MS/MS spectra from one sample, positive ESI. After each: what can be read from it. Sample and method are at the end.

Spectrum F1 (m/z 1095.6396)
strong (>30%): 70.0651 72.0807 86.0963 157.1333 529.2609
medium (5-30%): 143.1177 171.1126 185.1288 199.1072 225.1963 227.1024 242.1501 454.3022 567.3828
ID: Ion C50H87N12O15+, likely [M+H]+ of C50H86N12O15; structure open. (p = 0.73). RT 290 s.
Annotated peaks: 242.1501: C11H20N3O3+ | 227.1024: C10H15N2O4+ | 225.1963: C13H25N2O+ | 199.1072: C9H15N2O3+ | 185.1288: C9H17N2O2+ | 171.1126: C8H15N2O2+ | 157.1333: C8H17N2O+ | 143.1177: C7H15N2O+ | 86.0963: C5H12N+ | 72.0807: C4H10N+ | 70.0651: C4H8N+

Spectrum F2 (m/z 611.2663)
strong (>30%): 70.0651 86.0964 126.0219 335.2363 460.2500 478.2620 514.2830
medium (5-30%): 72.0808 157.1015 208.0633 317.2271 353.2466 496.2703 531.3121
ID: Ion C26H47N2O10S2+, likely [M+NH4]+ of C26H43NO10S2; structure open. (p = 0.79). RT 285 s.
Annotated peaks: 514.2830: C26H44NO7S+ (loss of H3NO3S) | 460.2500: C23H40O7S+• | 317.2271: C24H29+ | 208.0633: C7H14NO4S+ | 157.1015: C12H13+ | 126.0219: C2H8NO3S+ | 86.0964: C5H12N+ | 72.0808: C4H10N+ | 70.0651: C4H8N+

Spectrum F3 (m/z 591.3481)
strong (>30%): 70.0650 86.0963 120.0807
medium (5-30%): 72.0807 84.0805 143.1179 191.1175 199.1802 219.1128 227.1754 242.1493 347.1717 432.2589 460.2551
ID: Tentatively CCC(C)C(NC(=O)C(C)NC(=O)C(Cc1ccccc1)NC(=O)CNC(=O)C(C)N)C(=O)NC(CC(C)C)C(=O)O or a related isomer (C29H46N6O7, [M+H]+). (p = 0.52). RT 281 s.
Annotated peaks: 460.2551: C23H34N5O5+ | 432.2589: C22H34N5O4+ | 347.1717: C17H23N4O4+ | 242.1493: C11H20N3O3+ | 227.1754: C12H23N2O2+ | 219.1128: C12H15N2O2+ | 199.1802: C11H23N2O+ | 191.1175: C11H15N2O+ | 143.1179: C7H15N2O+ | 120.0807: C8H10N+ | 86.0963: C5H12N+ | 84.0805: C5H10N+ | 72.0807: C4H10N+ | 70.0650: C4H8N+

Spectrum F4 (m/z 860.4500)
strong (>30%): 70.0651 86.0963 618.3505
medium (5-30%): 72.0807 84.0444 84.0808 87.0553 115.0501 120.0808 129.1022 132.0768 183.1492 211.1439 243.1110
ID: Fragments with one fitting formula: 129.1022 C6H13N2O+, 120.0808 C8H10N+, 115.0501 C4H7N2O2+, 87.0553 C3H7N2O+, 86.0963 C5H12N+, 84.0808 C5H10N+, 84.0444 C4H6NO+, 72.0807 C4H10N+, 70.0651 C4H8N+. Often a marker: 86.0963 (leucine or isoleucine immonium), 84.0444 (glutamate or glutamine fragment), 70.0651 (proline immonium); isomers are possible. Formula: undetermined. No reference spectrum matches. RT 279 s.

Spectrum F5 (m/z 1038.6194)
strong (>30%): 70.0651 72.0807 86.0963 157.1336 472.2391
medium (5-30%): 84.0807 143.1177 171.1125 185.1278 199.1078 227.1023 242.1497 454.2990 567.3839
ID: Fragments with one fitting formula: 171.1125 C8H15N2O2+, 157.1336 C8H17N2O+, 143.1177 C7H15N2O+, 86.0963 C5H12N+, 84.0807 C5H10N+, 72.0807 C4H10N+, 70.0651 C4H8N+. Often a marker: 86.0963 (leucine or isoleucine immonium), 70.0651 (proline immonium); isomers are possible. Formula: undetermined. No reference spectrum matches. RT 292 s.

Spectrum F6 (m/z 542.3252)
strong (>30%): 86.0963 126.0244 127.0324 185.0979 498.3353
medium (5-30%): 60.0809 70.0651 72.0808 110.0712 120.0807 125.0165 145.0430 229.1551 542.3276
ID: Precursor loses CO2 to 498.3353. Fragments with one fitting formula: 120.0807 C8H10N+, 110.0712 C5H8N3+, 86.0963 C5H12N+, 72.0808 C4H10N+, 70.0651 C4H8N+, 60.0809 C3H10N+. Often a marker: 86.0963 (leucine or isoleucine immonium), 70.0651 (proline immonium); isomers are possible. Formula: undetermined. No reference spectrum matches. RT 283 s.

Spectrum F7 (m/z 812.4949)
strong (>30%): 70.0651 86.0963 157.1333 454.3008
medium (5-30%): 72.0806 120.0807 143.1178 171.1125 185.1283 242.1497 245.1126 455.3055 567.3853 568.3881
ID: Ion C38H67N8O11+, likely [M+H]+ of C38H66N8O11; structure open. The selected precursor is its M+1 isotope peak. (p = 0.87). RT 277 s.

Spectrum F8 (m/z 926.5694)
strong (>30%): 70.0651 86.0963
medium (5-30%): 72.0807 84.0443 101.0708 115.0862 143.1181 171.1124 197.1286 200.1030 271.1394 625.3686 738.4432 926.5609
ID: Fragments with one fitting formula: 171.1124 C8H15N2O2+, 143.1181 C7H15N2O+, 115.0862 C5H11N2O+, 101.0708 C4H9N2O+, 86.0963 C5H12N+, 84.0443 C4H6NO+, 72.0807 C4H10N+, 70.0651 C4H8N+. Often a marker: 86.0963 (leucine or isoleucine immonium), 70.0651 (proline immonium); isomers are possible. Formula: undetermined. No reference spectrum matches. RT 280 s.

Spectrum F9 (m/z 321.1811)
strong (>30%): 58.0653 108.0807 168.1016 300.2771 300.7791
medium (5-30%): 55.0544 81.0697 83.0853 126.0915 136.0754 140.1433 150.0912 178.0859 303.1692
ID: Ion C17H25N2O4+, likely [M+H]+ of C17H24N2O4; structure open. This scan alone may not settle the call. (p = 0.75). RT 291 s.
Annotated peaks: 303.1692: C17H23N2O3+ (loss of H2O) | 178.0859: C10H12NO2+ | 168.1016: C9H14NO2+ | 150.0912: C9H12NO+ | 140.1433: C9H18N+ | 136.0754: C8H10NO+ | 126.0915: C7H12NO+ | 108.0807: C7H10N+ | 83.0853: C6H11+ | 81.0697: C6H9+ | 58.0653: C3H8N+ | 55.0544: C4H7+

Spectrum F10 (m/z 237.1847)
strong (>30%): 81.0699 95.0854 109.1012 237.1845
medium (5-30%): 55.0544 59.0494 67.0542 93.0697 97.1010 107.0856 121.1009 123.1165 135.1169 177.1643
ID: Ion C15H25O2+, likely [M+H]+ of C15H24O2; structure open. (p = 0.85). RT 286 s.
Annotated peaks: 237.1845: C15H25O2+ precursor | 177.1643: C13H21+ (loss of C2H4O2) | 135.1169: C10H15+ | 123.1165: C9H15+ | 121.1009: C9H13+ | 109.1012: C8H13+ | 107.0856: C8H11+ | 97.1010: C7H13+ | 95.0854: C7H11+ | 93.0697: C7H9+ | 81.0699: C6H9+ | 67.0542: C5H7+ | 59.0494: C3H7O+ | 55.0544: C4H7+

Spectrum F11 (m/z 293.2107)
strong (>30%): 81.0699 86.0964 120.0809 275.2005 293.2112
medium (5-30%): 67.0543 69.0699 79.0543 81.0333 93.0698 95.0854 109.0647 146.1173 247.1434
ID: Precursor loses H2O to 275.2005. Fragments with one fitting formula: 109.0647 C7H9O+, 95.0854 C7H11+, 93.0698 C7H9+, 86.0964 C5H12N+, 81.0699 C6H9+, 81.0333 C5H5O+, 79.0543 C6H7+, 69.0699 C5H9+, 67.0543 C5H7+. Often a marker: 86.0964 (leucine or isoleucine immonium); isomers are possible. Formula: undetermined. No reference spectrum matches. RT 279 s.

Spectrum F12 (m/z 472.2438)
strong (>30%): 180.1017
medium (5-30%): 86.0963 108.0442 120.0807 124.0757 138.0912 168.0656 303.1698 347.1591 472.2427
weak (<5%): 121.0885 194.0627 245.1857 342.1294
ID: Best ion formula, uncertain: C25H34N3O6+. This ion alone may not settle the call. (p = 0.75). RT 293 s.
Annotated peaks: 472.2427: C25H34N3O6+ precursor | 347.1591: C18H23N2O5+ | 303.1698: C17H23N2O3+ | 180.1017: C10H14NO2+ | 168.0656: C8H10NO3+ | 138.0912: C8H12NO+ | 124.0757: C7H10NO+ | 120.0807: C8H10N+ | 108.0442: C6H6NO+ | 86.0963: C5H12N+

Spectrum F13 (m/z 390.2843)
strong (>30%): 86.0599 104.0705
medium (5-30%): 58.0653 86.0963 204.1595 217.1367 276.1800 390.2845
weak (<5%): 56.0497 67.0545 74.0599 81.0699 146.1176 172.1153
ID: Best ion formula, uncertain: C20H40NO6+. This scan alone may not settle the call. (p = 0.72). RT 292 s.
Annotated peaks: 390.2845: C20H40NO6+ precursor | 276.1800: C13H26NO5+ | 204.1595: C10H22NO3+ | 104.0705: C4H10NO2+ | 86.0963: C5H12N+ | 86.0599: C4H8NO+ | 58.0653: C3H8N+

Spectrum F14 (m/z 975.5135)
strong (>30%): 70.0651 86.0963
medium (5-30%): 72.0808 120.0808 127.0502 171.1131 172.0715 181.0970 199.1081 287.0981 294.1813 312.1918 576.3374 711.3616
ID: Best ion formula, uncertain: C45H71N10O14+. (p = 0.53). RT 289 s.
Annotated peaks: 294.1813: C15H24N3O3+ | 199.1081: C9H15N2O3+ | 181.0970: C9H13N2O2+ | 172.0715: C6H10N3O3+ | 171.1131: C8H15N2O2+ | 127.0502: C5H7N2O2+ | 120.0808: C8H10N+ | 86.0963: C5H12N+ | 72.0808: C4H10N+ | 70.0651: C4H8N+

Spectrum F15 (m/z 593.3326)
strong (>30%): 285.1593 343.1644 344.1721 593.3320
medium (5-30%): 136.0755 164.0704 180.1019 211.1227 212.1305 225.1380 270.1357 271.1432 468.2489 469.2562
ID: Ion C33H45N4O6+, likely [M+H]+ of C33H44N4O6; structure open. Likely class: Tetrapyrroles and derivatives. (p = 0.74). RT 290 s.
Annotated peaks: 593.3320: C33H45N4O6+ precursor | 468.2489: C26H34N3O5+ | 344.1721: C19H24N2O4+• | 343.1644: C19H23N2O4+ | 285.1593: C17H21N2O2+ | 271.1432: C16H19N2O2+ | 225.1380: C15H17N2+ | 211.1227: C14H15N2+ | 180.1019: C10H14NO2+ | 164.0704: C9H10NO2+ | 136.0755: C8H10NO+
Possible structures for C33H44N4O6 [M+H]+ (probability): CCC1=C(C)C(CC2=NC(=Cc3[nH]c(CC4NC(=O)C(C)C4CC)c(C)c3CCC(=O)O)C(CCC(=O)O)=C2C)NC1=O (in silico): 0.17 | not listed: 0.83

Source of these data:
Source: Mus musculus
Mass spectrometer: Q Exactive
Study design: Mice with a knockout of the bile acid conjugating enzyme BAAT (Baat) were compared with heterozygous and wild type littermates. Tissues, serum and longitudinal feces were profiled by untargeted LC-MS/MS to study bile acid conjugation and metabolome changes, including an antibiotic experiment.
Genotype: wild type
Extract: 70% methanol
Material: feces
Data set: BAAT knockout mouse metabolome
Accession: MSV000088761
